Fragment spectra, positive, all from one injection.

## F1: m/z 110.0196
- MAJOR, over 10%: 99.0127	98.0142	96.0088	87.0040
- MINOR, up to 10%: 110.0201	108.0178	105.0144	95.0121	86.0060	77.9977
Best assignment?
Reads as magnesium adduct ion (MgC2H7O2Na+). Confidence 0.81. It comes off at 14.8 min.

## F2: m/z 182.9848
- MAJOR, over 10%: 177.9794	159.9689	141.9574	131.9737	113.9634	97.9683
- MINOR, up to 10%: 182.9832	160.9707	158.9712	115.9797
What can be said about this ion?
Likely inorganic or metal-containing ion. Confidence 0.80. It comes off at 14.8 min.

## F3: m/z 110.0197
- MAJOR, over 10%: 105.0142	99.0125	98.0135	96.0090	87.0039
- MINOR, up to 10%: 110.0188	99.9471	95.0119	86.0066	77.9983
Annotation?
Reads as magnesium adduct ion (MgC2H7O2Na+). Confidence 0.81. It comes off at 14.8 min.

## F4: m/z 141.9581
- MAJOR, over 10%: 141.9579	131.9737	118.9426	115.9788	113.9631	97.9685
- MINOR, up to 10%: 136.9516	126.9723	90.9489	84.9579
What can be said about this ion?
Likely inorganic or metal-containing ion. Confidence 0.80. It comes off at 14.8 min.

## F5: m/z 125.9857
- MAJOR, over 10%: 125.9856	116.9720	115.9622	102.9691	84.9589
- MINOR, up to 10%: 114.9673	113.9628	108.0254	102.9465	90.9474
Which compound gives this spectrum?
Likely inorganic or metal-containing ion. Confidence 0.80. It comes off at 14.9 min.

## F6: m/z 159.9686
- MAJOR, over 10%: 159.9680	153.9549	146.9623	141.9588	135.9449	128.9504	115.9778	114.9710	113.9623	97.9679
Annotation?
Likely inorganic or metal-containing ion. Confidence 0.80. It comes off at 14.9 min.

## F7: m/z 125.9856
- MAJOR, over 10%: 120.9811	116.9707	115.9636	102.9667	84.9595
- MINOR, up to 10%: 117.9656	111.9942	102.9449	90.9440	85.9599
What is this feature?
Likely inorganic or metal-containing ion. Confidence 0.80. It comes off at 14.9 min.

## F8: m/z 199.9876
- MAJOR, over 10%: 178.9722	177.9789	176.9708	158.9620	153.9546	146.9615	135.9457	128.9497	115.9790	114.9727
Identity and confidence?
Likely inorganic or metal-containing ion. Confidence 0.80. It comes off at 14.9 min.

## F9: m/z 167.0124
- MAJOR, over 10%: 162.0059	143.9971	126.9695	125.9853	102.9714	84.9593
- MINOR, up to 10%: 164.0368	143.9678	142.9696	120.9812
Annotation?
Reads as calcium adduct ion (CaC5H7N2O2+). A better scan would help confirm this. Confidence 0.82. It comes off at 14.9 min.

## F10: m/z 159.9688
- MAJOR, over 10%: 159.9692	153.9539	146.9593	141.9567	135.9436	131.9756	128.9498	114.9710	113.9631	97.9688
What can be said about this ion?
Likely inorganic or metal-containing ion. Confidence 0.80. It comes off at 14.9 min.

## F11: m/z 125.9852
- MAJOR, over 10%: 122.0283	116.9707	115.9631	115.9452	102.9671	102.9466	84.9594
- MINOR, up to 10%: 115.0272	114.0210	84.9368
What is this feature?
Likely inorganic or metal-containing ion. Confidence 0.80. It comes off at 14.9 min.

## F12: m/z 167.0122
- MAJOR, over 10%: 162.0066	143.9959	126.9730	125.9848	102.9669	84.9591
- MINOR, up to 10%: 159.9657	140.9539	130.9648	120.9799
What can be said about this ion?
Likely inorganic or metal-containing ion. Confidence 0.80. It comes off at 14.9 min.

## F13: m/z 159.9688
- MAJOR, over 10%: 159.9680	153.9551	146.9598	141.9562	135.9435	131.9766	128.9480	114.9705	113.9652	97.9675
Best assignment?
Likely inorganic or metal-containing ion. Confidence 0.80. It comes off at 14.9 min.

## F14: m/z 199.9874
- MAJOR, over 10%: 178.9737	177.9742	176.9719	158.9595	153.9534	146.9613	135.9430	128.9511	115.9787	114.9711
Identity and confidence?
Likely inorganic or metal-containing ion. Confidence 0.80. It comes off at 14.9 min.

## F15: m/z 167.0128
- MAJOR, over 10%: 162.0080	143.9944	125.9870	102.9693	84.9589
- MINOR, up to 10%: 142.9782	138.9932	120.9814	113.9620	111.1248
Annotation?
Likely inorganic or metal-containing ion. Confidence 0.80. It comes off at 14.9 min.

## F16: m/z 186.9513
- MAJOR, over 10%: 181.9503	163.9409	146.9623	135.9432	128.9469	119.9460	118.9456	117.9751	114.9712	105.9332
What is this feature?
Likely inorganic or metal-containing ion. A better scan would help confirm this. Confidence 0.78. It comes off at 15.0 min.

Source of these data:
Species: Mus musculus
Acquired on: maXis
Preparation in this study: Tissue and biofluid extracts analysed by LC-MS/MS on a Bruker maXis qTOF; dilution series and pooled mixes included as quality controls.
Run details: material: fluid; treatment: poly I:C, no Streptococcus
Title: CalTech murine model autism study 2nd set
